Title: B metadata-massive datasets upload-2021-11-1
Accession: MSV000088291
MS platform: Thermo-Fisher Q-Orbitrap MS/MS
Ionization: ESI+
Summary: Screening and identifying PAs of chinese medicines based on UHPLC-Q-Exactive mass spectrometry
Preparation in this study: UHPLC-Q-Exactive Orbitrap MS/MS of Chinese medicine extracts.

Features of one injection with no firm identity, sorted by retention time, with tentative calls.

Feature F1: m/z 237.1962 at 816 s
53.039 : 5 [C4H5+ (C10H20N2O lost)]
54.086 : 5
55.055 : 10 [C4H7+ (C10H18N2O lost)]
64.991 : 5
67.055 : 11 [C5H7+ (C9H18N2O lost)]
67.935 : 8
70.066 : 100 [C4H8N+ (C10H17NO lost)]
74.887 : 6
79.055 : 13 [C6H7+ (C8H18N2O lost)]
81.070 : 10 [C6H9+ (C8H16N2O lost)]
91.055 : 11 [C7H7+ (C7H18N2O lost)]
93.070 : 12 [C7H9+ (C7H16N2O lost)]
95.050 : 8 [C6H7O+ (C8H18N2 lost)]
95.086 : 7 [C7H11+ (C7H14N2O lost)]
97.008 : 33
105.070 : 8 [C8H9+ (C6H16N2O lost)]
111.024 : 8
112.076 : 8 [C6H10NO+ (C8H15N lost)]
119.086 : 13 [C9H11+ (C5H14N2O lost)]
120.024 : 39
134.039 : 12
136.112 : 6 [C9H14N+ (C5H11NO lost)]
161.132 : 9
178.159 : 24 [C12H20N+ (C2H5NO lost)]
237.196 : 37 [C14H25N2O+ (precursor)]
Result: Best ion formula, uncertain: C14H25N2O+.

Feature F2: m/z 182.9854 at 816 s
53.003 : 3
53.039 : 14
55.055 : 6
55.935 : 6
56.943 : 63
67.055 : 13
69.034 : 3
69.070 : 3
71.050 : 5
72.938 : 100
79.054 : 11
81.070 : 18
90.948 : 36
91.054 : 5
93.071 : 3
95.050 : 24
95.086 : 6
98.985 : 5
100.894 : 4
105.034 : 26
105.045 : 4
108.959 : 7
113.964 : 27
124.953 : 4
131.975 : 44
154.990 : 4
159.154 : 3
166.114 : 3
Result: Reads as inorganic or metal-containing ion.

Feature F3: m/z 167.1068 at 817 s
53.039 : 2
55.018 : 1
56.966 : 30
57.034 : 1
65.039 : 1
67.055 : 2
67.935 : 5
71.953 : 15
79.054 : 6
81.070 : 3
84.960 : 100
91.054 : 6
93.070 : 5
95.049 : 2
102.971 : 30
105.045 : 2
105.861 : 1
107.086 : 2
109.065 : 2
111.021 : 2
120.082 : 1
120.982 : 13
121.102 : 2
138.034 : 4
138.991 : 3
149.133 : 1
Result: Best ion formula, uncertain: C10H15O2+. This spectrum alone may not be enough to confirm it. Much of the strong signal is not assigned to this ion.

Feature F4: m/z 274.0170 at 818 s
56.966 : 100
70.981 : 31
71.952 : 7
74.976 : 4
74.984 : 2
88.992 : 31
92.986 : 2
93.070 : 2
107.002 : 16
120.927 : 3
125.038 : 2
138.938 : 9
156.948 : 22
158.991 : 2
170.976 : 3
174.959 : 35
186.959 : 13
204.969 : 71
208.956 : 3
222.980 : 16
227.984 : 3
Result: Reads as inorganic or metal-containing ion.

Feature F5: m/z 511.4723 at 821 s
53.003 : 6 [C3HO+]
55.055 : 48 [C4H7+]
57.071 : 100 [C4H9+]
59.050 : 10 [C3H7O+]
64.073 : 4
64.987 : 4 [HO4+]
71.086 : 53 [C5H11+]
83.049 : 20 [C5H7O+]
85.101 : 24 [C6H13+]
91.858 : 6
93.970 : 5
101.060 : 34 [C5H9O2+]
103.913 : 4
199.034 : 4
Result: Best ion formula, uncertain: C32H63O4+. Likely class: Fatty Acyls.

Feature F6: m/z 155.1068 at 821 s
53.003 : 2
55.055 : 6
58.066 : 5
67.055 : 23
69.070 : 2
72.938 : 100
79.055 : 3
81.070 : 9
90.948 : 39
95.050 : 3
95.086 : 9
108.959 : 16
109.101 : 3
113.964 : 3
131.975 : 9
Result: C9H15O2+; most likely C9H14O2 as [M+H]+. No structure assigned. Much of the strong signal is not assigned to this ion.

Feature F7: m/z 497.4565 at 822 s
53.003 : 19 [C3HO+]
55.055 : 55 [C4H7+]
57.071 : 100 [C4H9+]
58.910 : 4
59.050 : 8 [C3H7O+]
70.065 : 4
71.086 : 51 [C5H11+]
83.049 : 11 [C5H7O+]
85.102 : 15 [C6H13+]
91.860 : 4
101.060 : 33 [C5H9O2+]
125.150 : 5
129.055 : 10 [C6H9O3+]
137.072 : 5
164.821 : 4
203.900 : 4
214.009 : 4
479.092 : 5
Result: Best ion formula, uncertain: C31H61O4+. Likely class: Fatty Acyls.

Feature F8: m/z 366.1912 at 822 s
53.003 : 4
53.039 : 5 [C4H5+]
55.055 : 13 [C4H7+]
67.055 : 16 [C5H7+]
68.050 : 13 [C4H6N+]
69.034 : 33 [C4H5O+]
70.066 : 98 [C4H8N+]
79.055 : 17 [C6H7+]
81.070 : 6 [C6H9+]
86.060 : 11 [C4H8NO+]
87.045 : 56 [C4H7O2+]
91.055 : 28 [C7H7+]
93.070 : 10 [C7H9+]
95.050 : 5 [C6H7O+]
98.061 : 100 [C5H8NO+]
99.064 : 5
103.055 : 5 [C8H7+]
105.070 : 33 [C8H9+]
106.073 : 4
107.086 : 4
116.071 : 56 [C5H10NO2+]
119.086 : 11 [C9H11+]
128.062 : 5
131.086 : 6 [C10H11+]
145.101 : 4 [C11H13+]
147.117 : 12 [C11H15+]
212.092 : 11 [C10H14NO4+ (C9H14O2 lost)]
366.192 : 6 [C19H28NO6+ (precursor)]
Result: C19H28NO6+; most likely C19H27NO6 as [M+H]+. No structure assigned.
Possible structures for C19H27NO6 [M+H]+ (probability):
pulchellamine B, C=C1CC(O)C2C(CNCCCC(=O)O)C(=O)OC2C2C(=C)C(O)CC12 (0.10)
not listed (0.90)

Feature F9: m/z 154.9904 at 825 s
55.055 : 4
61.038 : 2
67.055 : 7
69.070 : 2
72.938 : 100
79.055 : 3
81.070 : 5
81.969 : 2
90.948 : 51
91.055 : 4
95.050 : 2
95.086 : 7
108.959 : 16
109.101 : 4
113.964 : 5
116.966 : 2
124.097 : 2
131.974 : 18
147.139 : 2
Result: Probably not a sample metabolite as such: iron adduct ion, FeC4H7N2O+.

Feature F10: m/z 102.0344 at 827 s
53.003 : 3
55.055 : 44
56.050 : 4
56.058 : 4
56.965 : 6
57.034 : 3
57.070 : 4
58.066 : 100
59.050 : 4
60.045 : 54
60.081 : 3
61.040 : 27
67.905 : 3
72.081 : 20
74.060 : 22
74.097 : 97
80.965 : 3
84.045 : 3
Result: Formula: undetermined. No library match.

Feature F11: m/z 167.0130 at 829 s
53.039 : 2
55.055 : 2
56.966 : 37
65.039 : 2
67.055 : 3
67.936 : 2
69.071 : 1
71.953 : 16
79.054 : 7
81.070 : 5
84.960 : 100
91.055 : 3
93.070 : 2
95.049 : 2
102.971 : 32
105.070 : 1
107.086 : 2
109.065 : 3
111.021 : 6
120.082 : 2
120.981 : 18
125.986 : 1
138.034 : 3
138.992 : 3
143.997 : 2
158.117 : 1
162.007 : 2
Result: Probably not a sample metabolite as such: calcium adduct ion, CaC5H7N2O2+.

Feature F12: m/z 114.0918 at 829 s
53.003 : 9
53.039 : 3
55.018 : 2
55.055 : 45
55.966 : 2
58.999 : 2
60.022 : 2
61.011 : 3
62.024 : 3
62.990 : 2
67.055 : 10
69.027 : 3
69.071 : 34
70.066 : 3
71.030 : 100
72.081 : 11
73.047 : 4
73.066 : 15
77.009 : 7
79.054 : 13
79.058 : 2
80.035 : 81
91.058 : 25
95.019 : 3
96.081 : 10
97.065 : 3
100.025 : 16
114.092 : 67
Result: Composition C6H12NO+; not identified further. Much of the strong signal is not assigned to this ion.

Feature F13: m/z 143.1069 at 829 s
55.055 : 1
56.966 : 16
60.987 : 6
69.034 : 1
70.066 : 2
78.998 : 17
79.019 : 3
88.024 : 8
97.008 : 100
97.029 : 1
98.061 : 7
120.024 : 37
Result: Best ion formula, uncertain: C8H15O2+. This spectrum alone may not be enough to confirm it. Much of the strong signal is not assigned to this ion.

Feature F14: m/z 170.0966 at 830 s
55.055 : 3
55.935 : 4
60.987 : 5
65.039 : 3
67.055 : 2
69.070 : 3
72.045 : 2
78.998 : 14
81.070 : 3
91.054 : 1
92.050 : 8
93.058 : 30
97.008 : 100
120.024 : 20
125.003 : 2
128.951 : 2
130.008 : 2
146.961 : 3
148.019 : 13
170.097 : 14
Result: Composition C12H12N+; not identified further.

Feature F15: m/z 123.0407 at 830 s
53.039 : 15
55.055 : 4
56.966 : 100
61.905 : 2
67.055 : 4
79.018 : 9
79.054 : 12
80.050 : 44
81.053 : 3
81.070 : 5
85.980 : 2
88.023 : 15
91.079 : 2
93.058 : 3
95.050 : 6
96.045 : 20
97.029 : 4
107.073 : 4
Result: Small ions: 53.039 C4H5+. Formula: undetermined. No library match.

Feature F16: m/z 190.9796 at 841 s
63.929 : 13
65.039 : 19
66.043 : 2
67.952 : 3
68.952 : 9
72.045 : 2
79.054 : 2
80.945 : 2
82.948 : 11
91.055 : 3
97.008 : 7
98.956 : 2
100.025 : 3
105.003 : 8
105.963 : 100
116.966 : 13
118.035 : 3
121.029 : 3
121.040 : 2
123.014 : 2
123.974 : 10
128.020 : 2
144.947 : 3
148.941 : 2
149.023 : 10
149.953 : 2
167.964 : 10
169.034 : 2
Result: Probably not a sample metabolite as such: calcium adduct ion, CaC3H7N2O3S+.

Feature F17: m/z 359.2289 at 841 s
53.003 : 3
59.970 : 3
69.070 : 20 [C5H9+]
70.030 : 3
70.066 : 5 [C4H8N+]
85.040 : 5 [C3H5N2O+]
86.097 : 100 [C5H12N+]
87.056 : 8 [C3H7N2O+]
88.039 : 4 [C3H6NO2+]
94.948 : 4
110.024 : 22 [C5H4NO2+]
141.103 : 11 [C7H13N2O+]
156.024 : 4
166.087 : 4
179.079 : 3
183.073 : 3
212.091 : 6 [C10H14NO4+ (C6H17N3O lost)]
Result: Best ion formula, uncertain: C16H31N4O5+.
Possible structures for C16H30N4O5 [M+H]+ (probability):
Ile-Leu-Asn, CCC(C)C(N)C(=O)NC(CC(C)C)C(=O)NC(CC(N)=O)C(=O)O (0.16)
Ile-Asn-Leu, CCC(C)C(N)C(=O)NC(CC(N)=O)C(=O)NC(CC(C)C)C(=O)O (0.05)
Leu-Asn-Ile, CCC(C)C(NC(=O)C(CC(N)=O)NC(=O)C(N)CC(C)C)C(=O)O (0.04)
Ile-Asn-Ile, CCC(C)C(N)C(=O)NC(CC(N)=O)C(=O)NC(C(=O)O)C(C)CC (0.04)
not listed (0.71)

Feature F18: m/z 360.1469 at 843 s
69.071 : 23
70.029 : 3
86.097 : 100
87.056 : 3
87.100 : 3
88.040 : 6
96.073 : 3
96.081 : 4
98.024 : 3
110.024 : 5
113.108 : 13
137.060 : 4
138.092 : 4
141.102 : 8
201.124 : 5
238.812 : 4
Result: Small ions: 141.102 C7H13N2O+, 113.108 C6H13N2+, 88.040 C3H6NO2+, 86.097 C5H12N+. Ranked ion formulas (unconfirmed): C19H23ClN3O2+ (68% of fragment height). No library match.

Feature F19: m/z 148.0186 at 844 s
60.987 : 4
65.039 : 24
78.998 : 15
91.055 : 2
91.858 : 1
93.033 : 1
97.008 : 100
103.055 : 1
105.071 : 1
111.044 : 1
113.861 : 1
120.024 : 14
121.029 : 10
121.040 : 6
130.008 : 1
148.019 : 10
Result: Best ion formula, uncertain: C11H2N+. Possibly formed in the source.
